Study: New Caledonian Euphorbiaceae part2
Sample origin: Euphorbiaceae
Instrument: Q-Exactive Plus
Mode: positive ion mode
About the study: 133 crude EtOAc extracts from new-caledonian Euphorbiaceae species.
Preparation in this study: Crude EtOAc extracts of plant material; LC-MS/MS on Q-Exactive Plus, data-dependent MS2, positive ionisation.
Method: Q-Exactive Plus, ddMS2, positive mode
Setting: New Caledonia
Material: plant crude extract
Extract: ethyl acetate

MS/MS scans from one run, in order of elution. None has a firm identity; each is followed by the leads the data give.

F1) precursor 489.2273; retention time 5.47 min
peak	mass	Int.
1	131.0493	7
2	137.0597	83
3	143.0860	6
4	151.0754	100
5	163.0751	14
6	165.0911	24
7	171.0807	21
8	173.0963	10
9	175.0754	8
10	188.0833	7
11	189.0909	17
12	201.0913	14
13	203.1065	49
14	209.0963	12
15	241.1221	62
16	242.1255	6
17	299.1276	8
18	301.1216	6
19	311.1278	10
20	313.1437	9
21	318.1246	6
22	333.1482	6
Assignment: Low-mass fragments fit 143.0860 C11H11+.

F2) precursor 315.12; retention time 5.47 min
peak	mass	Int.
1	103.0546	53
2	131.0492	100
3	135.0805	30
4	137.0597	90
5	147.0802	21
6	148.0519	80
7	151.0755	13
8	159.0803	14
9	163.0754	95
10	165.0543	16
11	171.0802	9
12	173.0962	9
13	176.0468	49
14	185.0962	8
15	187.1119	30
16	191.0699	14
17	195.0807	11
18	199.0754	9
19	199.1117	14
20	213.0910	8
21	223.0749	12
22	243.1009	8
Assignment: Low-mass fragments fit 171.0802 C12H11O+, 159.0803 C11H11O+, 135.0805 C9H11O+, 103.0546 C8H7+.

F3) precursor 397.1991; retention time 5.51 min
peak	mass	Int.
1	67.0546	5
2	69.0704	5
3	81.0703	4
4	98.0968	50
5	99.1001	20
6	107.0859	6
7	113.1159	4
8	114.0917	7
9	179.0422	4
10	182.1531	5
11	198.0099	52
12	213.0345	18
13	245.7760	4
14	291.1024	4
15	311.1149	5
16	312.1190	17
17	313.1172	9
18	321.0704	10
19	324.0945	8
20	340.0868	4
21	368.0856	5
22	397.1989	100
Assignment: Low-mass fragments fit 114.0917 C6H12NO+, 107.0859 C8H11+, 98.0968 C6H12N+, 81.0703 C6H9+, 69.0704 C5H9+, 67.0546 C5H7+.

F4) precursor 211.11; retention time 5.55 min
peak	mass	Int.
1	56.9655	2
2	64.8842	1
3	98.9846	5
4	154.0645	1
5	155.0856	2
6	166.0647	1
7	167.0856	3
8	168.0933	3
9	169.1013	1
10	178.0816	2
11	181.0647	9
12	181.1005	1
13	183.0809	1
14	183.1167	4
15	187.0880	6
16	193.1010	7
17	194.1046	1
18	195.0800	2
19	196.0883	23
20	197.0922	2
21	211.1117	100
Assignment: Low-mass fragments fit 169.1013 C13H13+, 155.0856 C12H11+.

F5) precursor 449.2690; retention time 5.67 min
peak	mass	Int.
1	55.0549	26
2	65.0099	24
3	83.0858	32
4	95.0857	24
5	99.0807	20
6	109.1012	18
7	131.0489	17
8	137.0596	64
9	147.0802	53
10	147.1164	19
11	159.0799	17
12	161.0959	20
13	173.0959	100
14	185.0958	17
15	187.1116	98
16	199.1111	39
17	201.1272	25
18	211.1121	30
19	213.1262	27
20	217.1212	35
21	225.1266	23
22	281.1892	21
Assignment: Low-mass fragments fit 173.0959 C12H13O+, 161.0959 C11H13O+, 147.0802 C10H11O+, 131.0489 C9H7O+, 109.1012 C8H13+, 99.0807 C6H11O+, 95.0857 C7H11+, 83.0858 C6H11+.

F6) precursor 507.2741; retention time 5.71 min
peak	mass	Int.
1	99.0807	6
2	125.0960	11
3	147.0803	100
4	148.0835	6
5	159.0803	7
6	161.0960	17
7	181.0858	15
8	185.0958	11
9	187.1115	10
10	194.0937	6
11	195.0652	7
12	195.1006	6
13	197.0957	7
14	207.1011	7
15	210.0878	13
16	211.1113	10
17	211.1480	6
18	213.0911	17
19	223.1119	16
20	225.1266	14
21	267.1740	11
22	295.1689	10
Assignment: Low-mass fragments fit 161.0960 C11H13O+, 159.0803 C11H11O+, 147.0803 C10H11O+, 125.0960 C8H13O+, 99.0807 C6H11O+.

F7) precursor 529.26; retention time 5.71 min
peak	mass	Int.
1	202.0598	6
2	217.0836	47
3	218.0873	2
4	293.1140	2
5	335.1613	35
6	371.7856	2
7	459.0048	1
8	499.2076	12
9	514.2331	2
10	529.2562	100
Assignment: Tentative composition C28H40NaO8+. The selected precursor is its M+2 isotope peak. (p = 0.58)

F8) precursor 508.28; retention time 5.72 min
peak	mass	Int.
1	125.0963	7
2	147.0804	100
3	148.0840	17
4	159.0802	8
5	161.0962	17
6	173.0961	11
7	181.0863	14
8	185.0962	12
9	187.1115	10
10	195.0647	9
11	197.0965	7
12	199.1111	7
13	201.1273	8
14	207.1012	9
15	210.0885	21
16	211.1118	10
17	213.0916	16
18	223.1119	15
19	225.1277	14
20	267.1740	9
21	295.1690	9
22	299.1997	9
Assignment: Low-mass fragments fit 159.0802 C11H11O+, 147.0804 C10H11O+, 125.0963 C8H13O+.

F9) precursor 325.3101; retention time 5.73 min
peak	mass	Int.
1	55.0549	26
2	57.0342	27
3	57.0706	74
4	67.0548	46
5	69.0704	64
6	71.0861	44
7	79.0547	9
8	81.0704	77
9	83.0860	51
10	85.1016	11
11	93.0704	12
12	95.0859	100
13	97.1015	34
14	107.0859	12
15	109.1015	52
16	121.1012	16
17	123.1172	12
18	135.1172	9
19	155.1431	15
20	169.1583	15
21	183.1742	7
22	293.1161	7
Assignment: Low-mass fragments fit 155.1431 C10H19O+, 123.1172 C9H15+, 121.1012 C9H13+, 109.1015 C8H13+, 107.0859 C8H11+, 97.1015 C7H13+, 95.0859 C7H11+, 93.0704 C7H9+, 85.1016 C6H13+, 83.0860 C6H11+, 81.0704 C6H9+, 79.0547 C6H7+, 71.0861 C5H11+, 69.0704 C5H9+, 67.0548 C5H7+.

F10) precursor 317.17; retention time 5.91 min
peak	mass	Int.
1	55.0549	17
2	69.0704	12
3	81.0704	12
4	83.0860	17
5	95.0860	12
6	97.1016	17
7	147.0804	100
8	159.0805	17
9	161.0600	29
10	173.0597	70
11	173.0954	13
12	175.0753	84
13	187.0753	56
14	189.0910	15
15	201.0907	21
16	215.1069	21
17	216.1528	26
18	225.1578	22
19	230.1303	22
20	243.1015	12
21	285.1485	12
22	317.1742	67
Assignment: Likely calcium adduct ion: CaC14H31NO2S+. (p = 0.59)

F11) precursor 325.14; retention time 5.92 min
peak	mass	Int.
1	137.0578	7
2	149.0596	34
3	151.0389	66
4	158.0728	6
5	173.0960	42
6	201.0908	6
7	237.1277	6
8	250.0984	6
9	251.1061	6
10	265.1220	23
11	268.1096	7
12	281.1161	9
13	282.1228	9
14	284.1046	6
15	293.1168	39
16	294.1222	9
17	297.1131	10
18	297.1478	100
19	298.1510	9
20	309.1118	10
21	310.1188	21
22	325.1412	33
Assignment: Low-mass fragments fit 173.0960 C12H13O+, 151.0389 C8H7O3+.

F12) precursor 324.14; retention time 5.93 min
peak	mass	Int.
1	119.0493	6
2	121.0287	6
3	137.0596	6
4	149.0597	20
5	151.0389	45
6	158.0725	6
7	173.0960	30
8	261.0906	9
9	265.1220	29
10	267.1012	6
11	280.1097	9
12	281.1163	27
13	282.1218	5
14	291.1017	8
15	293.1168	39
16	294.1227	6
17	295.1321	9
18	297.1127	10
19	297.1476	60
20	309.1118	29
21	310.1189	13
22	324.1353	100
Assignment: Low-mass fragments fit 173.0960 C12H13O+.

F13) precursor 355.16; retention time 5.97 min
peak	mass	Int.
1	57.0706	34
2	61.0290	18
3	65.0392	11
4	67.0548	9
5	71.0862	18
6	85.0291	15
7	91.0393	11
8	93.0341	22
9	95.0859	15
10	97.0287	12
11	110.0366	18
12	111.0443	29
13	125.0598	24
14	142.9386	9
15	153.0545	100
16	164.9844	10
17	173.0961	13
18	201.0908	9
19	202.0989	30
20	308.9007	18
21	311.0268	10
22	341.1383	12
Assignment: Low-mass fragments fit 153.0545 C8H9O3+, 125.0598 C7H9O2+, 111.0443 C6H7O2+, 97.0287 C5H5O2+, 95.0859 C7H11+, 93.0341 C6H5O+, 91.0393 C3H7O3+, 67.0548 C5H7+, 65.0392 C5H5+, 61.0290 C2H5O2+.

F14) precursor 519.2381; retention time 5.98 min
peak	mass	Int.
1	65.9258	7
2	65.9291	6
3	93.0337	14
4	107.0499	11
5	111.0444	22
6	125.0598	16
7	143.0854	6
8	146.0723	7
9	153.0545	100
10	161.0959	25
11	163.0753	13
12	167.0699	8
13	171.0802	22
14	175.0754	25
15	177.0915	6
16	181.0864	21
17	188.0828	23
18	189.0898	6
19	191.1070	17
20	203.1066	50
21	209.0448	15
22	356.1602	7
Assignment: Low-mass fragments fit 171.0802 C12H11O+, 161.0959 C11H13O+, 153.0545 C8H9O3+, 143.0854 C11H11+, 125.0598 C7H9O2+, 111.0444 C6H7O2+, 93.0337 C6H5O+.

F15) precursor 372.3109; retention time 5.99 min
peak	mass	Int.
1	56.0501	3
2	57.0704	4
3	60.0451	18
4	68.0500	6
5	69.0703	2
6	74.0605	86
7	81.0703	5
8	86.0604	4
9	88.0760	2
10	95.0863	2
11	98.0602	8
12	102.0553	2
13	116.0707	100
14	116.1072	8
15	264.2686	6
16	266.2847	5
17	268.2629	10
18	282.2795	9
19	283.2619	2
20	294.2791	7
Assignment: Low-mass fragments fit 116.1072 C6H14NO+, 116.0707 C5H10NO2+, 98.0602 C5H8NO+, 81.0703 C6H9+, 74.0605 C3H8NO+, 68.0500 C4H6N+.
